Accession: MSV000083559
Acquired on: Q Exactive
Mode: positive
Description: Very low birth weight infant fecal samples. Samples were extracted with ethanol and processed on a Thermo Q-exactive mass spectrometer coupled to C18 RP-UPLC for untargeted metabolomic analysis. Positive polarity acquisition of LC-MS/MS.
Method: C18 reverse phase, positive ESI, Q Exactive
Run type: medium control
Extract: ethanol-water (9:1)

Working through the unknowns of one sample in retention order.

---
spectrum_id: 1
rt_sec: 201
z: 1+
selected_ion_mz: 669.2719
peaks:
  - {mz: 67.0546, intensity: 21, ann: "C5H7+"}
  - {mz: 79.0544, intensity: 18, ann: "C6H7+"}
  - {mz: 83.0493, intensity: 25, ann: "C5H7O+"}
  - {mz: 91.0543, intensity: 22, ann: "C7H7+"}
  - {mz: 95.0492, intensity: 62, ann: "C6H7O+"}
  - {mz: 105.0699, intensity: 23, ann: "C8H9+"}
  - {mz: 117.0697, intensity: 20, ann: "C9H9+"}
  - {mz: 129.0699, intensity: 22, ann: "C10H9+"}
  - {mz: 131.0854, intensity: 16, ann: "C10H11+"}
  - {mz: 141.0699, intensity: 32, ann: "C11H9+"}
  - {mz: 143.0855, intensity: 33, ann: "C11H11+"}
  - {mz: 157.1013, intensity: 16, ann: "C12H13+"}
  - {mz: 169.1013, intensity: 100, ann: "C13H13+"}
  - {mz: 227.1434, intensity: 61, ann: "C16H19O+"}
  - {mz: 489.2085, intensity: 17, ann: "C24H34NaO9+"}
  - {mz: 549.2293, intensity: 19, ann: "C26H38NaO11+"}
  - {mz: 609.2524, intensity: 29, ann: "C28H42NaO13+ (loss of C2H4O2)"}
  - {mz: 669.2728, intensity: 42, ann: "C30H46NaO15+ (precursor)"}
Call: C30H46NaO15+; most likely C30H46O15 as [M+Na]+. No structure assigned. Another ion of the same compound would help confirm this.

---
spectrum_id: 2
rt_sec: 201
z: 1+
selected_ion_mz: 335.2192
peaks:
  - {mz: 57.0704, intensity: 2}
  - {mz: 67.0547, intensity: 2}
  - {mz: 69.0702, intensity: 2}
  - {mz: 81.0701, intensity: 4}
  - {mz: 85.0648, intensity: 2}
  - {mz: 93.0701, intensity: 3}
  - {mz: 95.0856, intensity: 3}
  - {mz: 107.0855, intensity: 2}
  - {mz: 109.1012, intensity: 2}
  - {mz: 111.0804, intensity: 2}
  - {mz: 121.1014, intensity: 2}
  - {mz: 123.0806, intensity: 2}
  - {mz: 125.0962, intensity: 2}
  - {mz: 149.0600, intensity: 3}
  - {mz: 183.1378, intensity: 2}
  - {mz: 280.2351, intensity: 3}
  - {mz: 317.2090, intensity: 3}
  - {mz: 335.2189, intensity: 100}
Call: Mass differences fit H2O to 317.2090. Small ions: 121.1014 C9H13+, 109.1012 C8H13+, 107.0855 C8H11+, 95.0856 C7H11+, 93.0701 C7H9+, 81.0701 C6H9+, 69.0702 C5H9+, 67.0547 C5H7+, 57.0704 C4H9+. Candidate ion formulas, none certain: C18H32NaO4+ 0.25; C15H31N2O6+ 0.20.

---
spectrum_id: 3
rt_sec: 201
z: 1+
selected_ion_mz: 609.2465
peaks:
  - {mz: 81.0701, intensity: 29, ann: "C6H9+"}
  - {mz: 89.0598, intensity: 37, ann: "C4H9O2+"}
  - {mz: 93.0700, intensity: 24, ann: "C7H9+"}
  - {mz: 95.0493, intensity: 29, ann: "C6H7O+"}
  - {mz: 97.1011, intensity: 25, ann: "C7H13+"}
  - {mz: 99.0805, intensity: 29, ann: "C6H11O+"}
  - {mz: 105.0699, intensity: 40, ann: "C8H9+"}
  - {mz: 107.0855, intensity: 28, ann: "C8H11+"}
  - {mz: 117.0699, intensity: 28, ann: "C9H9+"}
  - {mz: 125.0963, intensity: 36, ann: "C8H13O+"}
  - {mz: 129.0700, intensity: 27, ann: "C10H9+"}
  - {mz: 143.0856, intensity: 100, ann: "C11H11+"}
  - {mz: 169.1013, intensity: 34, ann: "C13H13+"}
  - {mz: 227.1453, intensity: 59}
  - {mz: 429.1892, intensity: 30, ann: "C22H30NaO7+"}
  - {mz: 489.2096, intensity: 33}
  - {mz: 549.2300, intensity: 59, ann: "C26H38NaO11+ (loss of C2H4O2)"}
  - {mz: 609.2491, intensity: 92, ann: "C28H42NaO13+ (precursor)"}
Call: C28H42NaO13+; most likely C28H42O13 as [M+Na]+. No structure assigned.

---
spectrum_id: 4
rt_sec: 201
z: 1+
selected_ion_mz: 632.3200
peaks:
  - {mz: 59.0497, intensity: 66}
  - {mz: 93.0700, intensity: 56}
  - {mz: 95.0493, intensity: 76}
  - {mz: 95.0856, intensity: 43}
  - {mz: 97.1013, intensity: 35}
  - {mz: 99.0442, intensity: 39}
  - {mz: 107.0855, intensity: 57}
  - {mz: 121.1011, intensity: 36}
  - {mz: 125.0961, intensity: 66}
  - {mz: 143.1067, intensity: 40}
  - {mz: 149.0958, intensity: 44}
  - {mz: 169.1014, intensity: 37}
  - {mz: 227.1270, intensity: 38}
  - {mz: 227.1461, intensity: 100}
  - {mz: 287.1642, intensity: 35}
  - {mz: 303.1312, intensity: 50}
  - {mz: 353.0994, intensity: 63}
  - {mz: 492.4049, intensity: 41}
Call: Small ions: 169.1014 C13H13+, 121.1011 C9H13+, 107.0855 C8H11+, 97.1013 C7H13+, 95.0856 C7H11+, 93.0700 C7H9+, 59.0497 C3H7O+.

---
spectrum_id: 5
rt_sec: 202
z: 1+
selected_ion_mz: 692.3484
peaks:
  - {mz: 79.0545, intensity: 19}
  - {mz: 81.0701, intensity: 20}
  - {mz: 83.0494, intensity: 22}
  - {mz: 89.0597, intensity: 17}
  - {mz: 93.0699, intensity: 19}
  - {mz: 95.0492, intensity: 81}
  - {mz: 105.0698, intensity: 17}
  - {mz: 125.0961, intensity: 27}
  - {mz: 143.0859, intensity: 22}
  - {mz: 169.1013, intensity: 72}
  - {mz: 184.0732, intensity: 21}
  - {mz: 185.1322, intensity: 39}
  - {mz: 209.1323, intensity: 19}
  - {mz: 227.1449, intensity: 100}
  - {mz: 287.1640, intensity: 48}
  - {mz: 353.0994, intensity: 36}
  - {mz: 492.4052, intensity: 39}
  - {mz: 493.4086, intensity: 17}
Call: Small ions: 169.1013 C13H13+, 143.0859 C11H11+, 105.0698 C8H9+, 93.0699 C7H9+, 89.0597 C4H9O2+, 81.0701 C6H9+, 79.0545 C6H7+.

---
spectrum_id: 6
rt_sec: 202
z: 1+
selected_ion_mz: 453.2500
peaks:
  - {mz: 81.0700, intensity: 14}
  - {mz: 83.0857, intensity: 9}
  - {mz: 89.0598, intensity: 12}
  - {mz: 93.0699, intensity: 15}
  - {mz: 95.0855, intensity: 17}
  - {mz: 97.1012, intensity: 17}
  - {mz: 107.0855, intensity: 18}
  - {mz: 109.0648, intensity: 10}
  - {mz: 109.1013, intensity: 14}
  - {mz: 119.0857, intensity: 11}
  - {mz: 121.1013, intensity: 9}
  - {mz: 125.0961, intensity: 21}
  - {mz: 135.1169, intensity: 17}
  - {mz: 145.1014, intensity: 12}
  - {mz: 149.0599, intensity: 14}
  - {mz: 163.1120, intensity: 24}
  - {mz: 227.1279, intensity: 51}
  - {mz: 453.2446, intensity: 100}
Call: The ion at 227.1279 would be the monomer if this is a proton-bound dimer. Small ions: 145.1014 C11H13+, 135.1169 C10H15+, 121.1013 C9H13+, 119.0857 C9H11+, 109.1013 C8H13+, 107.0855 C8H11+, 97.1012 C7H13+, 95.0855 C7H11+, 93.0699 C7H9+, 89.0598 C4H9O2+, 83.0857 C6H11+, 81.0700 C6H9+. Candidate ion formulas, none certain: C24H37O8+ 0.30.

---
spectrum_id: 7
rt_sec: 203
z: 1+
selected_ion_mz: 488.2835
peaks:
  - {mz: 93.0700, intensity: 7, ann: "C7H9+"}
  - {mz: 95.0856, intensity: 8, ann: "C7H11+"}
  - {mz: 97.1012, intensity: 9, ann: "C7H13+"}
  - {mz: 107.0856, intensity: 11, ann: "C8H11+"}
  - {mz: 109.1012, intensity: 7, ann: "C8H13+"}
  - {mz: 121.1013, intensity: 7, ann: "C9H13+"}
  - {mz: 125.0962, intensity: 20, ann: "C8H13O+"}
  - {mz: 135.1168, intensity: 13, ann: "C10H15+"}
  - {mz: 145.1012, intensity: 7, ann: "C11H13+"}
  - {mz: 163.1119, intensity: 25, ann: "C11H15O+"}
  - {mz: 181.1223, intensity: 7, ann: "C11H17O2+"}
  - {mz: 189.1121, intensity: 14, ann: "C9H17O4+"}
  - {mz: 227.1280, intensity: 100, ann: "C12H19O4+"}
  - {mz: 228.1312, intensity: 12}
  - {mz: 245.1383, intensity: 32, ann: "C12H21O5+"}
  - {mz: 283.1535, intensity: 10, ann: "C15H23O5+"}
  - {mz: 453.2479, intensity: 27, ann: "C24H37O8+ (loss of H2O + NH3)"}
  - {mz: 454.2512, intensity: 7}
Call: Ion formula probably C24H42NO9+. Another ion of the same compound would help confirm this.

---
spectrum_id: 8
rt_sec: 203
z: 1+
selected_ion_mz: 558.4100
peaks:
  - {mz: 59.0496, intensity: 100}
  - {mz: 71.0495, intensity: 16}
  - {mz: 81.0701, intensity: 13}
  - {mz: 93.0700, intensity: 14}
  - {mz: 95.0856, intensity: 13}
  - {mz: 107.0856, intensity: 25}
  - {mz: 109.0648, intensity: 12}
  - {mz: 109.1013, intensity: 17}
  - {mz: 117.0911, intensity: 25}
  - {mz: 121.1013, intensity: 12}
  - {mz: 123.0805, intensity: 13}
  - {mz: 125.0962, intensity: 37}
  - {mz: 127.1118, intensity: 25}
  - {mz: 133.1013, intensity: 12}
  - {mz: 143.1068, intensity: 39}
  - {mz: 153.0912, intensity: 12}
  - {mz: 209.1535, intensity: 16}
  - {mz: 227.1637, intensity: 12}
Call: Small ions: 133.1013 C10H13+, 121.1013 C9H13+, 109.1013 C8H13+, 107.0856 C8H11+, 95.0856 C7H11+, 93.0700 C7H9+, 81.0701 C6H9+, 71.0495 C4H7O+, 59.0496 C3H7O+.

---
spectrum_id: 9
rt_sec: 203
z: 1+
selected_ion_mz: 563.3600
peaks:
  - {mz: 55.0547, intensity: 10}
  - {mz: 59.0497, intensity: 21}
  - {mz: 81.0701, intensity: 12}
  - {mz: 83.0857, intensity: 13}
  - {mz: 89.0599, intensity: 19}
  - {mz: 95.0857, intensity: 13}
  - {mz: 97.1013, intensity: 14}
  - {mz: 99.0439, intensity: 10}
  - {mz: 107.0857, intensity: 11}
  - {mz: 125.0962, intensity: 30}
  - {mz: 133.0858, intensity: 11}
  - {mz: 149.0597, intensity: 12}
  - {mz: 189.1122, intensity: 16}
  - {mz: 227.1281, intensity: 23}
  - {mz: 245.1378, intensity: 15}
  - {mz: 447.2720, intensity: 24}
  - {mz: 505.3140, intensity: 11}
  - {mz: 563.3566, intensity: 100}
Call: Small ions: 107.0857 C8H11+, 97.1013 C7H13+, 95.0857 C7H11+, 89.0599 C4H9O2+, 83.0857 C6H11+, 81.0701 C6H9+, 59.0497 C3H7O+, 55.0547 C4H7+. Candidate ion formulas, none certain: C32H51O8+ 0.25.

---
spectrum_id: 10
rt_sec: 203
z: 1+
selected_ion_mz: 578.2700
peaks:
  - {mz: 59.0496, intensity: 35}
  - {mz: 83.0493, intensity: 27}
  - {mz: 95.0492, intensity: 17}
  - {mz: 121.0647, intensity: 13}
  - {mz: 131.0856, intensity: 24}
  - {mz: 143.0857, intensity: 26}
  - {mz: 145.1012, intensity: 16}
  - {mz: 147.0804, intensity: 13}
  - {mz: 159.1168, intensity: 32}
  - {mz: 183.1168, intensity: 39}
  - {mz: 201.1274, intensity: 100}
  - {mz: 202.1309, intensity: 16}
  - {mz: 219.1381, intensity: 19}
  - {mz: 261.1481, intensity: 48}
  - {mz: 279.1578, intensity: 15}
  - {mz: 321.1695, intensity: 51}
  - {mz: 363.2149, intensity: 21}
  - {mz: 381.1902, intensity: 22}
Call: Small ions: 159.1168 C12H15+, 145.1012 C11H13+, 143.0857 C11H11+, 131.0856 C10H11+, 59.0496 C3H7O+.

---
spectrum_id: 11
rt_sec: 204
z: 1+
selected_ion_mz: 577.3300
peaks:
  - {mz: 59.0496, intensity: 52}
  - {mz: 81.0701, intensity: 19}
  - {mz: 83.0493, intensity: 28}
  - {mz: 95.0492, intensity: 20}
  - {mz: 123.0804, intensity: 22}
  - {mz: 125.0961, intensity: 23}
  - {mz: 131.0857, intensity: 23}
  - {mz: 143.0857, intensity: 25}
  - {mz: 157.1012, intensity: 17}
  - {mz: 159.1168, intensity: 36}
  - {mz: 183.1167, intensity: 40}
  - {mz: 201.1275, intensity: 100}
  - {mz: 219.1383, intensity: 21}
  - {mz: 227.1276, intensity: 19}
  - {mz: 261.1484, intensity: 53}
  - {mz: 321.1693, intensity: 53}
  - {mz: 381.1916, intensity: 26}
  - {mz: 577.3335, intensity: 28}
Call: Small ions: 159.1168 C12H15+, 157.1012 C12H13+, 143.0857 C11H11+, 131.0857 C10H11+, 81.0701 C6H9+, 59.0496 C3H7O+. Candidate ion formulas, none certain: C32H50O7P+ 0.15.

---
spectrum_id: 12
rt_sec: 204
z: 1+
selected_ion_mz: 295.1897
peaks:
  - {mz: 71.0495, intensity: 18, ann: "C4H7O+"}
  - {mz: 81.0700, intensity: 20, ann: "C6H9+"}
  - {mz: 93.0699, intensity: 19, ann: "C7H9+"}
  - {mz: 95.0855, intensity: 29, ann: "C7H11+"}
  - {mz: 107.0855, intensity: 21, ann: "C8H11+"}
  - {mz: 109.1013, intensity: 15, ann: "C8H13+"}
  - {mz: 121.1012, intensity: 26, ann: "C9H13+"}
  - {mz: 123.0805, intensity: 13, ann: "C8H11O+"}
  - {mz: 125.0598, intensity: 26, ann: "C7H9O2+"}
  - {mz: 125.0961, intensity: 33, ann: "C8H13O+"}
  - {mz: 127.1118, intensity: 28, ann: "C8H15O+"}
  - {mz: 135.1168, intensity: 18, ann: "C10H15+"}
  - {mz: 163.1119, intensity: 15, ann: "C11H15O+"}
  - {mz: 191.1067, intensity: 17, ann: "C12H15O2+"}
  - {mz: 209.1173, intensity: 100, ann: "C12H17O3+ (loss of C5H10O)"}
  - {mz: 277.1795, intensity: 13, ann: "C17H25O3+ (loss of H2O)"}
  - {mz: 277.2157, intensity: 18}
  - {mz: 295.1891, intensity: 15, ann: "C17H27O4+ (precursor)"}
Call: C17H27O4+; most likely C17H26O4 as [M+H]+. No structure assigned.

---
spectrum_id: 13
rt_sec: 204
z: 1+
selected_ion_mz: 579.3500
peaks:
  - {mz: 59.0496, intensity: 52, ann: "C3H7O+"}
  - {mz: 83.0494, intensity: 35, ann: "C5H7O+"}
  - {mz: 95.0492, intensity: 19, ann: "C6H7O+"}
  - {mz: 125.0961, intensity: 19, ann: "C8H13O+"}
  - {mz: 131.0854, intensity: 24, ann: "C10H11+"}
  - {mz: 143.0856, intensity: 23, ann: "C11H11+"}
  - {mz: 145.1012, intensity: 20, ann: "C11H13+"}
  - {mz: 159.1169, intensity: 39, ann: "C12H15+"}
  - {mz: 183.1167, intensity: 39, ann: "C14H15+"}
  - {mz: 201.1275, intensity: 100, ann: "C14H17O+"}
  - {mz: 202.1305, intensity: 23}
  - {mz: 219.1387, intensity: 21, ann: "C14H19O2+"}
  - {mz: 261.1483, intensity: 51, ann: "C16H21O3+"}
  - {mz: 321.1696, intensity: 57, ann: "C18H25O5+"}
  - {mz: 363.2143, intensity: 28}
  - {mz: 381.1897, intensity: 21, ann: "C20H29O7+"}
  - {mz: 463.2678, intensity: 21, ann: "C26H39O7+"}
  - {mz: 579.3525, intensity: 54, ann: "C32H51O9+ (precursor)"}
Call: The ion is C32H51O9+. A better scan would help confirm this.

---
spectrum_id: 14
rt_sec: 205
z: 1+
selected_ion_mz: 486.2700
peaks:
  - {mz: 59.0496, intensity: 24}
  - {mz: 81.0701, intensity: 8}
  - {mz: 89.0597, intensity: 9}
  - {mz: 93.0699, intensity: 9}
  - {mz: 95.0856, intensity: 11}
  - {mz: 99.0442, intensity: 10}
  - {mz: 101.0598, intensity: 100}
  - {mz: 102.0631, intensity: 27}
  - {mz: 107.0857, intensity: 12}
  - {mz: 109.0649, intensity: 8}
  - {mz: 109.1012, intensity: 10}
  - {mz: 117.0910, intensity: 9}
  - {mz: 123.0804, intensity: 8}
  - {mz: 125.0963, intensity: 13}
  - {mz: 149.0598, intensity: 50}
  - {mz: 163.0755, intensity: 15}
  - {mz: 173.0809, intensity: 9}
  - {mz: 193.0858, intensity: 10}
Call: Small ions: 109.1012 C8H13+, 107.0857 C8H11+, 95.0856 C7H11+, 93.0699 C7H9+, 89.0597 C4H9O2+, 81.0701 C6H9+, 59.0496 C3H7O+. Candidate ion formulas, none certain: C24H40NO9+ 0.36.

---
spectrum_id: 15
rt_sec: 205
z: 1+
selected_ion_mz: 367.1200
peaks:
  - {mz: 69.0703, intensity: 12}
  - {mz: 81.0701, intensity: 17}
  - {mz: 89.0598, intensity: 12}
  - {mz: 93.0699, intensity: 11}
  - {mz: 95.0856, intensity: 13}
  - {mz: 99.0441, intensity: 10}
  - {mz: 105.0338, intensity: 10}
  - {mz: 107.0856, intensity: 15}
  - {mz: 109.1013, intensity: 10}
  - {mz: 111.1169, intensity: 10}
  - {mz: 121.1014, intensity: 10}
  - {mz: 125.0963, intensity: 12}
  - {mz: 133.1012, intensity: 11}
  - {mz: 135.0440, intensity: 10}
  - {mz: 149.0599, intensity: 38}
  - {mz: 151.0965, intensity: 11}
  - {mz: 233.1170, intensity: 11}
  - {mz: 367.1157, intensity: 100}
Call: Small ions: 133.1012 C10H13+, 121.1014 C9H13+, 111.1169 C8H15+, 109.1013 C8H13+, 107.0856 C8H11+, 95.0856 C7H11+, 93.0699 C7H9+, 89.0598 C4H9O2+, 81.0701 C6H9+, 69.0703 C5H9+. Candidate ion formulas, none certain: C21H19O6+ 0.15.

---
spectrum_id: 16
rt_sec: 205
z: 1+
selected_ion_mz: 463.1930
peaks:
  - {mz: 59.0496, intensity: 3, ann: "C3H7O+"}
  - {mz: 71.0495, intensity: 2, ann: "C4H7O+"}
  - {mz: 81.0700, intensity: 2, ann: "C6H9+"}
  - {mz: 93.0699, intensity: 2, ann: "C7H9+"}
  - {mz: 95.0855, intensity: 2, ann: "C7H11+"}
  - {mz: 99.0441, intensity: 4, ann: "C5H7O2+"}
  - {mz: 105.0336, intensity: 2, ann: "C7H5O+"}
  - {mz: 107.0856, intensity: 2, ann: "C8H11+"}
  - {mz: 125.0961, intensity: 4, ann: "C8H13O+"}
  - {mz: 143.1066, intensity: 2, ann: "C8H15O2+"}
  - {mz: 147.1170, intensity: 2, ann: "C11H15+"}
  - {mz: 149.0598, intensity: 5, ann: "C9H9O2+"}
  - {mz: 163.0757, intensity: 2, ann: "C10H11O2+"}
  - {mz: 233.0784, intensity: 4, ann: "C11H14NaO4+"}
  - {mz: 243.0835, intensity: 7, ann: "C9H16NaO6+"}
  - {mz: 347.1104, intensity: 11, ann: "C16H20NaO7+"}
  - {mz: 348.1132, intensity: 2}
  - {mz: 463.1933, intensity: 100, ann: "C22H32NaO9+ (precursor)"}
Call: Ion formula probably C22H32NaO9+. A better scan would help confirm this.

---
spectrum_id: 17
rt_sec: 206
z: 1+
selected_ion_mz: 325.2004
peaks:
  - {mz: 71.0858, intensity: 67, ann: "C5H11+"}
  - {mz: 81.0701, intensity: 52, ann: "C6H9+"}
  - {mz: 93.0700, intensity: 57, ann: "C7H9+"}
  - {mz: 95.0856, intensity: 63, ann: "C7H11+"}
  - {mz: 99.0442, intensity: 54, ann: "C5H7O2+"}
  - {mz: 99.0805, intensity: 76, ann: "C6H11O+"}
  - {mz: 107.0856, intensity: 55, ann: "C8H11+"}
  - {mz: 109.1012, intensity: 41, ann: "C8H13+"}
  - {mz: 123.0805, intensity: 58, ann: "C8H11O+"}
  - {mz: 125.0962, intensity: 38, ann: "C8H13O+"}
  - {mz: 135.0804, intensity: 37, ann: "C9H11O+"}
  - {mz: 137.0963, intensity: 37, ann: "C9H13O+"}
  - {mz: 149.0600, intensity: 44, ann: "C9H9O2+"}
  - {mz: 151.1122, intensity: 46, ann: "C10H15O+"}
  - {mz: 155.1069, intensity: 41, ann: "C9H15O2+"}
  - {mz: 191.1066, intensity: 79, ann: "C12H15O2+"}
  - {mz: 289.1792, intensity: 100, ann: "C18H25O3+ (loss of 2 H2O)"}
  - {mz: 307.1896, intensity: 70, ann: "C18H27O4+ (loss of H2O)"}
Call: A weak lead: FA 18:4;O3, C18H28O5, [M+H]+.

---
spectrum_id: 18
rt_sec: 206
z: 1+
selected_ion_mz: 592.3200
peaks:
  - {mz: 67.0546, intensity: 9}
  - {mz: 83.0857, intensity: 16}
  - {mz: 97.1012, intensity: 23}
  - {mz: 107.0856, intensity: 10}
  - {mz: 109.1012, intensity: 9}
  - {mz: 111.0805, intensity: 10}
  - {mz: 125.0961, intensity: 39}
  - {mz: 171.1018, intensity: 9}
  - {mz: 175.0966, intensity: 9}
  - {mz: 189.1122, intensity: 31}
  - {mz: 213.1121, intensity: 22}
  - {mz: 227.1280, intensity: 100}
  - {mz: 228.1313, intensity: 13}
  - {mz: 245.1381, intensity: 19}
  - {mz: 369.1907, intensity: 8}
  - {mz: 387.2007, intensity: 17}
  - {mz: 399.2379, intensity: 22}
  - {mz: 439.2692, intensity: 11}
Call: Small ions: 109.1012 C8H13+, 107.0856 C8H11+, 97.1012 C7H13+, 83.0857 C6H11+, 67.0546 C5H7+.

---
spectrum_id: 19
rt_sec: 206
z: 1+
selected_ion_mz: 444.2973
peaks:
  - {mz: 59.0496, intensity: 100, ann: "C3H7O+"}
  - {mz: 71.0494, intensity: 11, ann: "C4H7O+"}
  - {mz: 81.0702, intensity: 9, ann: "C6H9+"}
  - {mz: 83.0494, intensity: 9, ann: "C5H7O+"}
  - {mz: 85.0650, intensity: 7, ann: "C5H9O+"}
  - {mz: 89.0598, intensity: 7, ann: "C4H9O2+"}
  - {mz: 93.0699, intensity: 20, ann: "C7H9+"}
  - {mz: 95.0856, intensity: 10, ann: "C7H11+"}
  - {mz: 99.0442, intensity: 18, ann: "C5H7O2+"}
  - {mz: 107.0855, intensity: 17, ann: "C8H11+"}
  - {mz: 109.0648, intensity: 8, ann: "C7H9O+"}
  - {mz: 109.1013, intensity: 9, ann: "C8H13+"}
  - {mz: 119.0856, intensity: 6, ann: "C9H11+"}
  - {mz: 123.0805, intensity: 8, ann: "C8H11O+"}
  - {mz: 125.0962, intensity: 12, ann: "C8H13O+"}
  - {mz: 133.1012, intensity: 12, ann: "C10H13+"}
  - {mz: 147.1169, intensity: 9, ann: "C11H15+"}
  - {mz: 149.0599, intensity: 7, ann: "C9H9O2+"}
Call: C23H42NO7+; most likely C23H38O7 as [M+NH4]+. No structure assigned. A better scan would help confirm this.

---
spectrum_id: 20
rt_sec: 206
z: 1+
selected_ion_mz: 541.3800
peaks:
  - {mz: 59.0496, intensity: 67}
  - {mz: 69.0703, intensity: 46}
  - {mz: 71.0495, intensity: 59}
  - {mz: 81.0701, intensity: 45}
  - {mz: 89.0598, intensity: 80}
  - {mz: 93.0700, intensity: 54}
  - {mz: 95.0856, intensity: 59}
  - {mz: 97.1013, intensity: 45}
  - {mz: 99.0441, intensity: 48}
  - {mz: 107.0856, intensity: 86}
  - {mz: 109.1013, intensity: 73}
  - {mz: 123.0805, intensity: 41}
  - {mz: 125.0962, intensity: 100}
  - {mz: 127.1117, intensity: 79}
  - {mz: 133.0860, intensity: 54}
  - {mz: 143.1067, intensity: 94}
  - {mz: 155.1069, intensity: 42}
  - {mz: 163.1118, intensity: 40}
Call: Small ions: 109.1013 C8H13+, 107.0856 C8H11+, 97.1013 C7H13+, 95.0856 C7H11+, 93.0700 C7H9+, 89.0598 C4H9O2+, 81.0701 C6H9+, 69.0703 C5H9+, 59.0496 C3H7O+.

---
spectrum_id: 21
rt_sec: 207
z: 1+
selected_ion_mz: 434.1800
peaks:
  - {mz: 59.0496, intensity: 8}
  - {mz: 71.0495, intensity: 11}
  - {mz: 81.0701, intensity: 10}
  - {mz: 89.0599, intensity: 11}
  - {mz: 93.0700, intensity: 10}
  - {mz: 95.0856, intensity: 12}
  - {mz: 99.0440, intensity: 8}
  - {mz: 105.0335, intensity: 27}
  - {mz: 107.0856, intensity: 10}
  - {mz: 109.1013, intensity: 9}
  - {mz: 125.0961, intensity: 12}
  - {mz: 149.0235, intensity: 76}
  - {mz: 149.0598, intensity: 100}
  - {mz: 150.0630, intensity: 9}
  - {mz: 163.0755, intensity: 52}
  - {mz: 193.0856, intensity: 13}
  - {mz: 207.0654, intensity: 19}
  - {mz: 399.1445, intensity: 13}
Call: Mass differences fit H2O + NH3 to 399.1445. Candidate ion formulas, none certain: C22H28NO8+ 0.54. If right, neutral C22H24O8, [M+NH4]+. Assuming C22H28NO8+: main product ions: 399.1445 C22H23O7+, 207.0654 C11H11O4+, 193.0856 C11H13O3+, 163.0755 C10H11O2+, 149.0598 C9H9O2+, 149.0235 C8H5O3+, 125.0961 C8H13O+, 109.1013 C8H13+, 107.0856 C8H11+, 105.0335 C7H5O+, 99.0440 C5H7O2+, 95.0856 C7H11+, 93.0700 C7H9+, 89.0599 C4H9O2+, 81.0701 C6H9+, 71.0495 C4H7O+, 59.0496 C3H7O+.

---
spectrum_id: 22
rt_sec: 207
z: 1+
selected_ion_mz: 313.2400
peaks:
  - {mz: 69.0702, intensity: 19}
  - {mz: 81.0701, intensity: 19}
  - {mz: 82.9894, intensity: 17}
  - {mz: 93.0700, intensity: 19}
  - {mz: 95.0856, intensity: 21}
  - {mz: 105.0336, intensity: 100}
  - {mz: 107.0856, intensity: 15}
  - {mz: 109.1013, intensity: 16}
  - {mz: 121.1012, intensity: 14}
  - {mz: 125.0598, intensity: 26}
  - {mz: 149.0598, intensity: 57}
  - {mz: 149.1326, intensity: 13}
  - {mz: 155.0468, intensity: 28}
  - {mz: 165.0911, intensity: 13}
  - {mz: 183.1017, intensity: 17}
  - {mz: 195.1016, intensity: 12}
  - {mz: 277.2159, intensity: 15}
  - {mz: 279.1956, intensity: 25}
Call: Small ions: 149.1326 C11H17+, 121.1012 C9H13+, 109.1013 C8H13+, 107.0856 C8H11+, 95.0856 C7H11+, 93.0700 C7H9+, 81.0701 C6H9+, 69.0702 C5H9+.

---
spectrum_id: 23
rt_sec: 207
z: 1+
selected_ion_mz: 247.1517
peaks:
  - {mz: 57.0704, intensity: 19, ann: "C4H9+"}
  - {mz: 71.0131, intensity: 20, ann: "C3H3O2+"}
  - {mz: 89.0234, intensity: 100, ann: "C3H5O3+"}
  - {mz: 90.0268, intensity: 4}
  - {mz: 124.0870, intensity: 15}
  - {mz: 145.0860, intensity: 11, ann: "C7H13O3+"}
Call: [M+H]+ of C12H22O5; best candidate, uncertain: dibutyl (s)-malate, CCCCOC(=O)CC(O)C(=O)OCCCC.
Chance of each structure for C12H22O5 [M+H]+: dibutyl (s)-malate, CCCCOC(=O)CC(O)C(=O)OCCCC 0.67 | none of these 0.33

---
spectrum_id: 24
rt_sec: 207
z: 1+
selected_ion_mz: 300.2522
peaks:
  - {mz: 69.0702, intensity: 25, ann: "C5H9+"}
  - {mz: 71.0495, intensity: 34, ann: "C4H7O+"}
  - {mz: 81.0701, intensity: 38, ann: "C6H9+"}
  - {mz: 89.0598, intensity: 33}
  - {mz: 93.0700, intensity: 36, ann: "C7H9+"}
  - {mz: 95.0856, intensity: 44, ann: "C7H11+"}
  - {mz: 99.0805, intensity: 31, ann: "C6H11O+"}
  - {mz: 107.0856, intensity: 34, ann: "C8H11+"}
  - {mz: 109.1013, intensity: 34, ann: "C8H13+"}
  - {mz: 119.0855, intensity: 24, ann: "C9H11+"}
  - {mz: 121.1012, intensity: 27, ann: "C9H13+"}
  - {mz: 127.1118, intensity: 55, ann: "C8H15O+"}
  - {mz: 133.1013, intensity: 29, ann: "C10H13+"}
  - {mz: 139.1118, intensity: 44, ann: "C9H15O+"}
  - {mz: 145.1013, intensity: 25, ann: "C11H13+"}
  - {mz: 151.1119, intensity: 56, ann: "C10H15O+"}
  - {mz: 155.1069, intensity: 36, ann: "C9H15O2+"}
  - {mz: 237.1850, intensity: 100, ann: "C15H25O2+ (loss of C2H9NO)"}
Call: Ion formula probably C17H34NO3+.

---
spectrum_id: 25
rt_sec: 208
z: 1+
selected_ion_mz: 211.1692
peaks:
  - {mz: 71.0495, intensity: 26, ann: "C4H7O+"}
  - {mz: 81.0701, intensity: 9, ann: "C6H9+"}
  - {mz: 93.0700, intensity: 7, ann: "C7H9+"}
  - {mz: 95.0856, intensity: 12, ann: "C7H11+"}
  - {mz: 99.0442, intensity: 10, ann: "C5H7O2+"}
  - {mz: 99.0804, intensity: 6, ann: "C6H11O+"}
  - {mz: 105.0336, intensity: 55}
  - {mz: 105.0700, intensity: 25, ann: "C8H9+"}
  - {mz: 107.0856, intensity: 53, ann: "C8H11+"}
  - {mz: 109.1012, intensity: 7, ann: "C8H13+"}
  - {mz: 119.0856, intensity: 11}
  - {mz: 133.1012, intensity: 13, ann: "C10H13+ (loss of C3H10O2)"}
  - {mz: 135.1168, intensity: 24, ann: "C10H15+ (loss of C3H8O2)"}
  - {mz: 149.0599, intensity: 100}
  - {mz: 150.0633, intensity: 12}
  - {mz: 168.0770, intensity: 6}
  - {mz: 175.1483, intensity: 29, ann: "C13H19+ (loss of 2 H2O)"}
  - {mz: 193.1589, intensity: 18, ann: "C13H21O+ (loss of H2O)"}
Call: C13H23O2+; most likely C13H22O2 as [M+H]+. No structure assigned.
